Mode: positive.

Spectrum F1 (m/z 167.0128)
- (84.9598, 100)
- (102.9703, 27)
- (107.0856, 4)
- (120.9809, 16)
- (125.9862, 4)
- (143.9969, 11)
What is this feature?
Reads as inorganic or metal-containing ion. Retention 7.6 min.

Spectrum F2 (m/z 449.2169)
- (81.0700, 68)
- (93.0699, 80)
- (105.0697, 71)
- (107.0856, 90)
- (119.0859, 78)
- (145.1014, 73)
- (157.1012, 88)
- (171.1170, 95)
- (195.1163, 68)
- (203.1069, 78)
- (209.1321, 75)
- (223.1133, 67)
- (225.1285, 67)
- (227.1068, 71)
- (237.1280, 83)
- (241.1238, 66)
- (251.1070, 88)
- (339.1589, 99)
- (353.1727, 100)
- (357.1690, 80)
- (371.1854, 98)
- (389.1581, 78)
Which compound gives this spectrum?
Ion C24H33O8+, likely [M+H]+ of C24H32O8; structure open. Retention 7.8 min.
Assigned peaks: 371.1854: C22H27O5+ (C2H6O3 lost); 357.1690: C21H25O5+ (C3H8O3 lost); 339.1589: C21H23O4+ (C3H10O4 lost); 237.1280: C17H17O+; 227.1068: C15H15O2+; 225.1285: C16H17O+; 209.1321: C16H17+; 203.1069: C13H15O2+; 195.1163: C15H15+; 171.1170: C13H15+; 157.1012: C12H13+; 145.1014: C11H13+; 119.0859: C9H11+; 107.0856: C8H11+; 105.0697: C8H9+; 93.0699: C7H9+; 81.0700: C6H9+

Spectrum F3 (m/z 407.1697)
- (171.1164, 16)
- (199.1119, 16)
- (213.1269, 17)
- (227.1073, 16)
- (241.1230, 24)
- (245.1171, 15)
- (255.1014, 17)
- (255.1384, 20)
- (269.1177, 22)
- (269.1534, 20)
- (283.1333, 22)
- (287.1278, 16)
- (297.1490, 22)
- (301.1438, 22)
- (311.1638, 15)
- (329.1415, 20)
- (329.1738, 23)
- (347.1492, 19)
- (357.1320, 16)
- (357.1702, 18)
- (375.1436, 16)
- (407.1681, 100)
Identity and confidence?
Best ion formula, uncertain: C21H27O8+. Retention 7.5 min.
Assigned peaks: 407.1681: C21H27O8+ precursor; 375.1436: C20H23O7+ (CH4O lost); 347.1492: C19H23O6+ (C2H4O2 lost); 311.1638: C20H23O3+ (CH4O5 lost); 301.1438: C18H21O4+ (C3H6O4 lost); 297.1490: C19H21O3+ (C2H6O5 lost); 287.1278: C17H19O4+ (C4H8O4 lost); 283.1333: C18H19O3+ (C3H8O5 lost); 269.1534: C18H21O2+ (C3H6O6 lost); 269.1177: C17H17O3+ (C4H10O5 lost); 255.1384: C17H19O2+ (C4H8O6 lost); 255.1014: C16H15O3+ (C5H12O5 lost); 245.1171: C15H17O3+ (C6H10O5 lost); 241.1230: C16H17O2+ (C5H10O6 lost); 227.1073: C15H15O2+ (C6H12O6 lost); 213.1269: C15H17O+ (C6H10O7 lost); 199.1119: C14H15O+; 171.1164: C13H15+

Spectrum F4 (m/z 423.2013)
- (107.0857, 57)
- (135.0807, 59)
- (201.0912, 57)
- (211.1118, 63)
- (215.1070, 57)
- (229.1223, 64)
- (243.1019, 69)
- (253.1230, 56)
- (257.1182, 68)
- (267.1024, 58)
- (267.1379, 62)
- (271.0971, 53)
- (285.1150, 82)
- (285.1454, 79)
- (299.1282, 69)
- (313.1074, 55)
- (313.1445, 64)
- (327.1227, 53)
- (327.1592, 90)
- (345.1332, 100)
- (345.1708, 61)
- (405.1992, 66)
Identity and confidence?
Ion C22H31O8+, likely [M+H]+ of C22H30O8; structure open. Retention 6.8 min.
Assigned peaks: 345.1708: C20H25O5+ (C2H6O3 lost); 345.1332: C19H21O6+ (C3H10O2 lost); 327.1592: C20H23O4+ (C2H8O4 lost); 327.1227: C19H19O5+ (C3H12O3 lost); 313.1445: C19H21O4+ (C3H10O4 lost); 257.1182: C16H17O3+ (C6H14O5 lost); 243.1019: C15H15O3+ (C7H16O5 lost); 229.1223: C15H17O2+ (C7H14O6 lost); 215.1070: C14H15O2+; 211.1118: C15H15O+; 201.0912: C13H13O2+; 135.0807: C9H11O+; 107.0857: C8H11+

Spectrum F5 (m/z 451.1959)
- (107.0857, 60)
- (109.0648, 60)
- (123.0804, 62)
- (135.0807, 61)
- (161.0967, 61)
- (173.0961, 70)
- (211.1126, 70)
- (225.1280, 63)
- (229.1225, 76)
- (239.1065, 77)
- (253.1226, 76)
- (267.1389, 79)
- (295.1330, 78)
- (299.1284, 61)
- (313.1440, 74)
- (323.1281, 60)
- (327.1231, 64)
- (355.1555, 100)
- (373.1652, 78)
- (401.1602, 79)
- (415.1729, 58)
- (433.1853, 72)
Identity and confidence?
Ion C23H31O9+, likely [M+H]+ of C23H30O9; structure open. Retention 7.0 min.
Assigned peaks: 433.1853: C23H29O8+ (H2O lost); 401.1602: C22H25O7+ (CH6O2 lost); 373.1652: C21H25O6+ (C2H6O3 lost); 323.1281: C20H19O4+ (C3H12O5 lost); 313.1440: C19H21O4+ (C4H10O5 lost); 299.1284: C18H19O4+ (C5H12O5 lost); 267.1389: C18H19O2+ (C5H12O7 lost); 253.1226: C17H17O2+ (C6H14O7 lost); 239.1065: C16H15O2+; 229.1225: C15H17O2+; 225.1280: C16H17O+; 211.1126: C15H15O+; 173.0961: C12H13O+; 161.0967: C11H13O+; 135.0807: C9H11O+; 123.0804: C8H11O+; 109.0648: C7H9O+; 107.0857: C8H11+

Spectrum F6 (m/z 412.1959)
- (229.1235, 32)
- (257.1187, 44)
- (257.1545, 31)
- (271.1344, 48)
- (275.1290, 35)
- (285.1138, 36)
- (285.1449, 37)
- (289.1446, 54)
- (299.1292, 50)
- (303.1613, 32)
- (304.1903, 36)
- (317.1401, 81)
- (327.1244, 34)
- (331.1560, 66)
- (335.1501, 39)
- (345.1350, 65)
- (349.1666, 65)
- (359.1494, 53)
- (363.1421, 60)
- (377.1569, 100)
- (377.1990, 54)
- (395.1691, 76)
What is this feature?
Best ion formula, uncertain: C20H30NO8+. This ion alone may not settle the call. Retention 6.9 min.

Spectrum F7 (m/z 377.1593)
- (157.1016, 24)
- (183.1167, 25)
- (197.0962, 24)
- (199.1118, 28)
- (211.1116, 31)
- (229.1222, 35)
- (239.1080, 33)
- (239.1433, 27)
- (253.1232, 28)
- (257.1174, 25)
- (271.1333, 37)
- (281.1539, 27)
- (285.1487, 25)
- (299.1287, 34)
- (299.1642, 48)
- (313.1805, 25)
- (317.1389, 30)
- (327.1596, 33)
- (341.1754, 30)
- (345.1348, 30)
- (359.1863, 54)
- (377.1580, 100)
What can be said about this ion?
Ion formula C20H25O7+; adduct and structure open. Retention 7.3 min.
Assigned peaks: 377.1580: C20H25O7+ precursor; 317.1389: C18H21O5+ (C2H4O2 lost); 299.1642: C19H23O3+ (CH2O4 lost); 299.1287: C18H19O4+ (C2H6O3 lost); 285.1487: C18H21O3+ (C2H4O4 lost); 281.1539: C19H21O2+ (CH4O5 lost); 271.1333: C17H19O3+ (C3H6O4 lost); 257.1174: C16H17O3+ (C4H8O4 lost); 253.1232: C17H17O2+ (C3H8O5 lost); 239.1433: C17H19O+ (C3H6O6 lost); 229.1222: C15H17O2+ (C5H8O5 lost); 211.1116: C15H15O+ (C5H10O6 lost); 199.1118: C14H15O+ (C6H10O6 lost); 197.0962: C14H13O+ (C6H12O6 lost); 183.1167: C14H15+ (C6H10O7 lost); 157.1016: C12H13+

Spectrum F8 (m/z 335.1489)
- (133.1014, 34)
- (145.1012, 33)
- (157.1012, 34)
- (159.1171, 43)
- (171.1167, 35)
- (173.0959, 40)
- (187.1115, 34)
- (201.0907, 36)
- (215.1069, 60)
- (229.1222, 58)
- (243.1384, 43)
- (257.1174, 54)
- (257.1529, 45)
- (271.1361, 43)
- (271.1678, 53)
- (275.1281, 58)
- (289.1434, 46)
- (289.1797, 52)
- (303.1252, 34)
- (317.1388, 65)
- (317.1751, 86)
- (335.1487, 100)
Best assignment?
Ion C18H23O6+, likely [M+H]+ of C18H22O6; structure open. Retention 7.0 min.
Assigned peaks: 335.1487: C18H23O6+ precursor; 317.1388: C18H21O5+ (H2O lost); 289.1434: C17H21O4+ (CH2O2 lost); 275.1281: C16H19O4+ (C2H4O2 lost); 257.1529: C17H21O2+ (CH2O4 lost); 257.1174: C16H17O3+ (C2H6O3 lost); 243.1384: C16H19O2+ (C2H4O4 lost); 229.1222: C15H17O2+ (C3H6O4 lost); 215.1069: C14H15O2+ (C4H8O4 lost); 201.0907: C13H13O2+ (C5H10O4 lost); 187.1115: C13H15O+ (C5H8O5 lost); 173.0959: C12H13O+ (C6H10O5 lost); 171.1167: C13H15+ (C5H8O6 lost); 159.1171: C12H15+ (C6H8O6 lost); 157.1012: C12H13+ (C6H10O6 lost); 145.1012: C11H13+ (C7H10O6 lost); 133.1014: C10H13+

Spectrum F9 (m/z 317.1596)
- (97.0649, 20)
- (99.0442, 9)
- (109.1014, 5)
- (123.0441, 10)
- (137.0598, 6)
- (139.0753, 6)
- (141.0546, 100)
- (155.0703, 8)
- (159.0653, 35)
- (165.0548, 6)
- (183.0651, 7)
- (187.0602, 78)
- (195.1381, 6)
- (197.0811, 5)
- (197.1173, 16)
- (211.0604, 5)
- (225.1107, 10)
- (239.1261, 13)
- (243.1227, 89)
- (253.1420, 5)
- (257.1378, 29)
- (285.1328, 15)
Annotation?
Ion C15H25O7+, likely [M+H]+ of C15H24O7; structure open. Retention 7.7 min.
Assigned peaks: 285.1328: C14H21O6+ (CH4O lost); 257.1378: C13H21O5+ (C2H4O2 lost); 243.1227: C12H19O5+ (C3H6O2 lost); 197.1173: C11H17O3+ (C4H8O4 lost); 197.0811: C10H13O4+ (C5H12O3 lost); 195.1381: C12H19O2+ (C3H6O5 lost); 187.0602: C8H11O5+ (C7H14O2 lost); 183.0651: C9H11O4+ (C6H14O3 lost); 165.0548: C9H9O3+ (C6H16O4 lost); 159.0653: C7H11O4+ (C8H14O3 lost); 155.0703: C8H11O3+ (C7H14O4 lost); 141.0546: C7H9O3+ (C8H16O4 lost); 139.0753: C8H11O2+ (C7H14O5 lost); 137.0598: C8H9O2+ (C7H16O5 lost); 123.0441: C7H7O2+ (C8H18O5 lost); 109.1014: C8H13+; 99.0442: C5H7O2+; 97.0649: C6H9O+

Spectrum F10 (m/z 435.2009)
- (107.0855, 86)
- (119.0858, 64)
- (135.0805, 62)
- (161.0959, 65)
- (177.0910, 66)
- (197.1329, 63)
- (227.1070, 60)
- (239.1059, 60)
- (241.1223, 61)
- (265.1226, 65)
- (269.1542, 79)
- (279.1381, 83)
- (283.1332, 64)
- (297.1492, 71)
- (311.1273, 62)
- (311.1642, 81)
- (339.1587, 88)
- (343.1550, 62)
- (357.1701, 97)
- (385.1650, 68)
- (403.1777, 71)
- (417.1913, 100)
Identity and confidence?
Best ion formula, uncertain: C23H31O8+. Retention 7.2 min.
Assigned peaks: 417.1913: C23H29O7+ (H2O lost); 385.1650: C22H25O6+ (CH6O2 lost); 357.1701: C21H25O5+ (C2H6O3 lost); 343.1550: C20H23O5+ (C3H8O3 lost); 339.1587: C21H23O4+ (C2H8O4 lost); 311.1642: C20H23O3+ (C3H8O5 lost); 297.1492: C19H21O3+ (C4H10O5 lost); 283.1332: C18H19O3+ (C5H12O5 lost); 269.1542: C18H21O2+ (C5H10O6 lost); 241.1223: C16H17O2+ (C7H14O6 lost); 239.1059: C16H15O2+ (C7H16O6 lost); 227.1070: C15H15O2+; 197.1329: C15H17+; 177.0910: C11H13O2+; 161.0959: C11H13O+; 135.0805: C9H11O+; 119.0858: C9H11+; 107.0855: C8H11+

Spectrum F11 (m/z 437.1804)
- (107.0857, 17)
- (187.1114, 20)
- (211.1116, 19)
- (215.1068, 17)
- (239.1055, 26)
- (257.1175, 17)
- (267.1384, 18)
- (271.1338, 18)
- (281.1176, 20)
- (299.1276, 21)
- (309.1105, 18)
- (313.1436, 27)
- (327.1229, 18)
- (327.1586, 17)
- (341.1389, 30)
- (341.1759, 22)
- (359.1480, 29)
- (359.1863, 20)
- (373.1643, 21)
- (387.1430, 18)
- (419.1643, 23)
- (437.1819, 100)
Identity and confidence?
Ion C22H29O9+, likely [M+H]+ of C22H28O9; structure open. Retention 7.0 min.
Assigned peaks: 437.1819: C22H29O9+ precursor; 387.1430: C21H23O7+ (CH6O2 lost); 373.1643: C21H25O6+ (CH2O2 + H2O lost); 359.1863: C21H27O5+ (CH2O4 lost); 359.1480: C20H23O6+ (C2H6O3 lost); 341.1389: C20H21O5+ (C2H8O4 lost); 327.1586: C20H23O4+ (C2H6O5 lost); 327.1229: C19H19O5+ (C3H10O4 lost); 313.1436: C19H21O4+ (C3H8O5 lost); 299.1276: C18H19O4+ (C4H10O5 lost); 271.1338: C17H19O3+ (C5H10O6 lost); 267.1384: C18H19O2+ (C4H10O7 lost); 257.1175: C16H17O3+ (C6H12O6 lost); 215.1068: C14H15O2+; 211.1116: C15H15O+; 187.1114: C13H15O+; 107.0857: C8H11+

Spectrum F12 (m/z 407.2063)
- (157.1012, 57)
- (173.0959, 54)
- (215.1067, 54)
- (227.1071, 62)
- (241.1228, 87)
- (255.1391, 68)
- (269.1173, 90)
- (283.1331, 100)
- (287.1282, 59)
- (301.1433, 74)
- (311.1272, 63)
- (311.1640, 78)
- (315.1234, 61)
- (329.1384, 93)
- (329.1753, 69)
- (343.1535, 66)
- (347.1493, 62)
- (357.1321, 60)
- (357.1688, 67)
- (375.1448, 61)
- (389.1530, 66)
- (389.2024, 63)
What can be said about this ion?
Ion C22H31O7+, likely [M+H]+ of C22H30O7; structure open. Retention 7.2 min.
Assigned peaks: 357.1688: C21H25O5+ (CH6O2 lost); 347.1493: C19H23O6+ (C3H8O lost); 343.1535: C20H23O5+ (C2H8O2 lost); 329.1753: C20H25O4+ (C2H6O3 lost); 329.1384: C19H21O5+ (C3H10O2 lost); 311.1640: C20H23O3+ (C2H8O4 lost); 311.1272: C19H19O4+ (C3H12O3 lost); 301.1433: C18H21O4+ (C4H10O3 lost); 287.1282: C17H19O4+ (C5H12O3 lost); 255.1391: C17H19O2+ (C5H12O5 lost); 241.1228: C16H17O2+ (C6H14O5 lost); 227.1071: C15H15O2+ (C7H16O5 lost); 215.1067: C14H15O2+ (C8H16O5 lost); 173.0959: C12H13O+; 157.1012: C12H13+

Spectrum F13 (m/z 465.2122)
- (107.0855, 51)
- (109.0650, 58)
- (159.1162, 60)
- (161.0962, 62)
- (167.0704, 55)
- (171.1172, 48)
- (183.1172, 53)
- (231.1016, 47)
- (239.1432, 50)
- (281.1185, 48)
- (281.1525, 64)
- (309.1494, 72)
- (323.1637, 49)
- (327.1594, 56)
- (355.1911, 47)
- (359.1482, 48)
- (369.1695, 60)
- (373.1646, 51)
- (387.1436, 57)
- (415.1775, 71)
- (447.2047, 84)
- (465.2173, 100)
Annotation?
Ion C24H33O9+, likely [M+H]+ of C24H32O9; structure open. This scan alone may not settle the call. Retention 7.5 min.
Assigned peaks: 465.2173: C24H33O9+ precursor; 387.1436: C21H23O7+ (C3H10O2 lost); 373.1646: C21H25O6+ (C3H8O3 lost); 369.1695: C22H25O5+ (C2H8O4 lost); 359.1482: C20H23O6+ (C4H10O3 lost); 355.1911: C22H27O4+ (C2H6O5 lost); 327.1594: C20H23O4+ (C4H10O5 lost); 323.1637: C21H23O3+ (C3H10O6 lost); 239.1432: C17H19O+; 231.1016: C14H15O3+; 183.1172: C14H15+; 171.1172: C13H15+; 167.0704: C9H11O3+; 161.0962: C11H13O+; 159.1162: C12H15+; 109.0650: C7H9O+; 107.0855: C8H11+

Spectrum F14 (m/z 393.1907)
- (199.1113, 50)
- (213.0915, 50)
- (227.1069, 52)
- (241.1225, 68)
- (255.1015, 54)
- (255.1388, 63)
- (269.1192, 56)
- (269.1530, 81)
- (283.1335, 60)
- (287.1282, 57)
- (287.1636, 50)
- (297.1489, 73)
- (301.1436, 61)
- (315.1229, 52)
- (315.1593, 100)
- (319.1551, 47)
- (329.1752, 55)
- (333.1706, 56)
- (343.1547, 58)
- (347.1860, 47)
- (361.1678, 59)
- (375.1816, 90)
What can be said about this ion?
Ion C21H29O7+, likely [M+H]+ of C21H28O7; structure open. Retention 7.1 min.
Assigned peaks: 347.1860: C20H27O5+ (CH2O2 lost); 343.1547: C20H23O5+ (CH6O2 lost); 333.1706: C19H25O5+ (C2H4O2 lost); 329.1752: C20H25O4+ (CH2O2 + H2O lost); 319.1551: C18H23O5+ (C3H6O2 lost); 315.1593: C19H23O4+ (C2H6O3 lost); 315.1229: C18H19O5+ (C3H10O2 lost); 301.1436: C18H21O4+ (C3H8O3 lost); 297.1489: C19H21O3+ (C2H8O4 lost); 287.1636: C18H23O3+ (C3H6O4 lost); 287.1282: C17H19O4+ (C4H10O3 lost); 283.1335: C18H19O3+ (C3H10O4 lost); 269.1530: C18H21O2+ (C3H8O5 lost); 255.1388: C17H19O2+ (C4H10O5 lost); 241.1225: C16H17O2+ (C5H12O5 lost); 227.1069: C15H15O2+ (C6H14O5 lost); 213.0915: C14H13O2+ (C7H16O5 lost); 199.1113: C14H15O+ (C7H14O6 lost)

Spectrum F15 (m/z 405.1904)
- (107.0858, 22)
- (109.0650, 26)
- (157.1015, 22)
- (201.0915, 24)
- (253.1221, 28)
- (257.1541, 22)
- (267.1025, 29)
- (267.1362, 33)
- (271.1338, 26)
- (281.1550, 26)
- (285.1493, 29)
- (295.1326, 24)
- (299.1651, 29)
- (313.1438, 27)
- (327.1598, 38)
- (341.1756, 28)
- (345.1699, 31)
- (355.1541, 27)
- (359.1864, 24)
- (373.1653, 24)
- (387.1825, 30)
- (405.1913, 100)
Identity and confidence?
Ion C22H29O7+, likely [M+H]+ of C22H28O7; structure open. Retention 7.4 min.
Assigned peaks: 405.1913: C22H29O7+ precursor; 373.1653: C21H25O6+ (CH4O lost); 359.1864: C21H27O5+ (CH2O2 lost); 355.1541: C21H23O5+ (CH6O2 lost); 345.1699: C20H25O5+ (C2H4O2 lost); 341.1756: C21H25O4+ (CH2O2 + H2O lost); 327.1598: C20H23O4+ (C2H6O3 lost); 313.1438: C19H21O4+ (C3H8O3 lost); 299.1651: C19H23O3+ (C3H6O4 lost); 295.1326: C19H19O3+ (C3H10O4 lost); 285.1493: C18H21O3+ (C4H8O4 lost); 271.1338: C17H19O3+ (C5H10O4 lost); 257.1541: C17H21O2+ (C5H8O5 lost); 253.1221: C17H17O2+ (C5H12O5 lost); 201.0915: C13H13O2+; 157.1015: C12H13+; 109.0650: C7H9O+; 107.0858: C8H11+

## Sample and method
Source given for the study: environmental samples
Mass spectrometer: Q Exactive
Preparation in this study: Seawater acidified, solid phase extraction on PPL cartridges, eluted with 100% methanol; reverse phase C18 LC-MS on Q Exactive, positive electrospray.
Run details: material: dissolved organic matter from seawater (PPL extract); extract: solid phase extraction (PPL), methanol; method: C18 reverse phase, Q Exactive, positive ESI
Data set: Lab ETNP 2017 and 2018
